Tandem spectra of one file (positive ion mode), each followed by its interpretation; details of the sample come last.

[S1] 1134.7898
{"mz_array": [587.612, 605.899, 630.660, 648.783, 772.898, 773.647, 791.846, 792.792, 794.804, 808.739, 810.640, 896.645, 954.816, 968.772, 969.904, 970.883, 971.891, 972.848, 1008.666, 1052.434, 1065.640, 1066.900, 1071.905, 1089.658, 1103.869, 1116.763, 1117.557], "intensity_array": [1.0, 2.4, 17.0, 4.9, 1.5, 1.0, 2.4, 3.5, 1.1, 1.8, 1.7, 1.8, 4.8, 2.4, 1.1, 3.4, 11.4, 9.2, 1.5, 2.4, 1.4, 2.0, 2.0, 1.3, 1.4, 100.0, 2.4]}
Tentative composition C60H112NO18+. This scan alone may not settle the call. RT 1375 s.

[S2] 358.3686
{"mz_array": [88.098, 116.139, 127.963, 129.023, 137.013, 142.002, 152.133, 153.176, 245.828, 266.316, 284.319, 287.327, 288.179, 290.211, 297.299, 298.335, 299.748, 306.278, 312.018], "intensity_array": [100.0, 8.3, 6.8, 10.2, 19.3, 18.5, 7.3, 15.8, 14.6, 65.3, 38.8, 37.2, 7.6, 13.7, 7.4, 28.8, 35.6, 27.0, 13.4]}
Tentative composition C22H48NO2+. Much of the strong signal is not assigned to this ion. RT 1365 s.

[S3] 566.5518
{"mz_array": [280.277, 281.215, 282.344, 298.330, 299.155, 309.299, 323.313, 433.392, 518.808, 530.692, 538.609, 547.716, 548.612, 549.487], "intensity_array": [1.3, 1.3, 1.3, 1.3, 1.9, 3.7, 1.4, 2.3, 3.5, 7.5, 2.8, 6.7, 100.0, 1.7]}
Ion formula C36H72NO3+; adduct and structure open. This scan alone may not settle the call. Much of the strong signal is not assigned to this ion. RT 1358 s.

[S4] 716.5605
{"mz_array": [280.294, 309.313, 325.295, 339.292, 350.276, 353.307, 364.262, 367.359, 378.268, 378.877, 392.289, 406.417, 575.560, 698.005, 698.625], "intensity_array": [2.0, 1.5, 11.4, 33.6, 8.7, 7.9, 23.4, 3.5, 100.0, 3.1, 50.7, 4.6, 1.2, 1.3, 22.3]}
Ion formula C40H79NO7P+; adduct and structure open. Likely class: Glycerophospholipids. This scan alone may not settle the call. RT 1365 s.
Assigned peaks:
  364.262 C18H39NO4P+
  339.292 C24H37N+•

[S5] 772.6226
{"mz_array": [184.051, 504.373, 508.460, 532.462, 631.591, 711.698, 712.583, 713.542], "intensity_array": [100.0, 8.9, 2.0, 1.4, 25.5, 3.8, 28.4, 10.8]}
Likely the lipid PC O-36:2 (C44H86NO7P, [M+H]+). RT 1377 s.

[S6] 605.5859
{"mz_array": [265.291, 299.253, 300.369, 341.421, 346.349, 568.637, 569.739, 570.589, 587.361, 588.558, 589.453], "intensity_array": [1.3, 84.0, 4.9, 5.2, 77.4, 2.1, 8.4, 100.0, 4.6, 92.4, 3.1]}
Reads as inorganic or metal-containing ion. This scan alone may not settle the call. RT 1371 s.

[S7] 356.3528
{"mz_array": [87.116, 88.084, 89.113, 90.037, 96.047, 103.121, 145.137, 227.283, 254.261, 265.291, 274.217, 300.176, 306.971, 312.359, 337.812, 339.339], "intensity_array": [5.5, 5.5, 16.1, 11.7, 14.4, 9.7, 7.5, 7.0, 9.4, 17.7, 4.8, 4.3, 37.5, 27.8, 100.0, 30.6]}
Ion formula C22H46NO2+; adduct and structure open. RT 1370 s.

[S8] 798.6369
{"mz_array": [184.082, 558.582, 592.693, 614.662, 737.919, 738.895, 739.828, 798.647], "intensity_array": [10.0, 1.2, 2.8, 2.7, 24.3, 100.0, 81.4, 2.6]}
Tentative composition C46H89NO7P+. This scan alone may not settle the call. Much of the strong signal is not assigned to this ion. RT 1384 s.

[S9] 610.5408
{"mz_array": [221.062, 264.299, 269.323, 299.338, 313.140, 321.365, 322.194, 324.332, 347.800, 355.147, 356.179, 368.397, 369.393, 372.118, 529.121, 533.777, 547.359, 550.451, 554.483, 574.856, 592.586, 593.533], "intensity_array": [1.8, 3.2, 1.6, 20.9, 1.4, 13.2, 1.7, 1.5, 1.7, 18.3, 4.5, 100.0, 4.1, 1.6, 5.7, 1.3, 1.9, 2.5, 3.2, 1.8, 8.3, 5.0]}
Ion formula C37H72NO5+; adduct and structure open. This scan alone may not settle the call. RT 1379 s.

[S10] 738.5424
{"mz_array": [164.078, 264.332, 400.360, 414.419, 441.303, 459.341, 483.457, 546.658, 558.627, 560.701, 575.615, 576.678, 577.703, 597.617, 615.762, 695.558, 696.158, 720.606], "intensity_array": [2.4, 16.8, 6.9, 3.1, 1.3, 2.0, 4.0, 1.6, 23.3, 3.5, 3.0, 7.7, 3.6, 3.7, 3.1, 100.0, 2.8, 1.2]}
Ion formula C40H78NNaO7P+; adduct and structure open. This scan alone may not settle the call. Much of the strong signal is not assigned to this ion. RT 1361 s.

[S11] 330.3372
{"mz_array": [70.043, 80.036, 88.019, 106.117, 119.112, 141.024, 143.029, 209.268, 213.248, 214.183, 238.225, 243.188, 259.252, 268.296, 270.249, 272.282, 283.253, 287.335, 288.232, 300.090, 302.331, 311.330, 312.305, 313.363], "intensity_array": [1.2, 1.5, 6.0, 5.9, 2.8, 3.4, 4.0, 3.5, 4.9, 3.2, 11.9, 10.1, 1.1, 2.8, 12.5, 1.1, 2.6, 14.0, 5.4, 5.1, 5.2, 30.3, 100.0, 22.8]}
Ion formula C20H44NO2+; adduct and structure open. Much of the strong signal is not assigned to this ion. RT 1363 s.

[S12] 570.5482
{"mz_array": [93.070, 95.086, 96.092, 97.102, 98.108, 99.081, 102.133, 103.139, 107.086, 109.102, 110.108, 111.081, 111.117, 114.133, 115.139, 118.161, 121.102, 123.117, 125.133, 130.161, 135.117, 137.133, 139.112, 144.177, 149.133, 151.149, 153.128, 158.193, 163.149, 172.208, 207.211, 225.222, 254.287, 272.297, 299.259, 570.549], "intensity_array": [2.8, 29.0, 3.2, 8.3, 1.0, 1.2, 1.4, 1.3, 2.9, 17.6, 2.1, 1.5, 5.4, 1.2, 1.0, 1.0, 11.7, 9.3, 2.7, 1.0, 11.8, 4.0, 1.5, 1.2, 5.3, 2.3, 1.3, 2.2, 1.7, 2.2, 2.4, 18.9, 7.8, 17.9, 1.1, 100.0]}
Low-mass fragments fit 163.149 C12H19+, 151.149 C11H19+, 149.133 C11H17+, 139.112 C9H15O+, 137.133 C10H17+, 135.117 C10H15+, 125.133 C9H17+, 123.117 C9H15+, 121.102 C9H13+, 111.117 C8H15+, 111.081 C7H11O+, 109.102 C8H13+, 107.086 C8H11+, 97.102 C7H13+, 95.086 C7H11+, 93.070 C7H9+. RT 1369 s.

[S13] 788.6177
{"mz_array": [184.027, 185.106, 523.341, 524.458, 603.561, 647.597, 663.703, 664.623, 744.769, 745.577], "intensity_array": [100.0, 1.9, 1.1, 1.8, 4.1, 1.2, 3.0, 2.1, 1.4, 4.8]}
Tentative composition C44H87NO8P+. This scan alone may not settle the call. RT 1368 s.

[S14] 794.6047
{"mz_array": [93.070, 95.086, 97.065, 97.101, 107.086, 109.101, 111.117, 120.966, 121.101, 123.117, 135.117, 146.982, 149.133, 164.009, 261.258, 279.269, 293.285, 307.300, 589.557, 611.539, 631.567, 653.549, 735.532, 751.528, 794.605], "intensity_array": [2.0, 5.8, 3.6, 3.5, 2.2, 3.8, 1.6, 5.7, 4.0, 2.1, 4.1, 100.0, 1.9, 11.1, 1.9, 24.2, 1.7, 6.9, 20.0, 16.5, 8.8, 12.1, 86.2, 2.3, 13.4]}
A weak lead: PC O-36:2, C44H86NO7P, [M+Na]+. RT 1371 s.
Assigned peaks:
  794.605 precursor
  735.532 C41H77NaO7P+ (loss of C3H9N)
  611.539 C39H72NaO3+
  589.557 C39H73O3+
  307.300 C21H39O+
  279.269 C19H35O+
  164.009 C2H8NNaO4P+
  146.982 C2H5NaO4P+
  135.117 C10H15+
  121.101 C9H13+
  95.086 C7H11+

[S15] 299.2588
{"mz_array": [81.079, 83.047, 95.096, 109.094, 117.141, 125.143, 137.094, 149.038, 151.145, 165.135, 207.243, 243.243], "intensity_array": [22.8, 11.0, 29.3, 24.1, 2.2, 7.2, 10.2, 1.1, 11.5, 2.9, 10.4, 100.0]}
Tentative composition C18H35O3+. This scan alone may not settle the call. Much of the strong signal is not assigned to this ion. RT 1373 s.

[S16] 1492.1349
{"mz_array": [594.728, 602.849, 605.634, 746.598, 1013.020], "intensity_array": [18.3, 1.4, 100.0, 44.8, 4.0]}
Tentative composition C82H161N2O16P2+. This ion alone may not settle the call. Much of the strong signal is not assigned to this ion. RT 1351 s.

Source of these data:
Species: Homo sapiens
Acquired on: LTQ Orbitrap Velos
Sample: material: cells; time: 48 h; strain: HEK293T; treatment: viral protein orf8 plasmid
Dataset: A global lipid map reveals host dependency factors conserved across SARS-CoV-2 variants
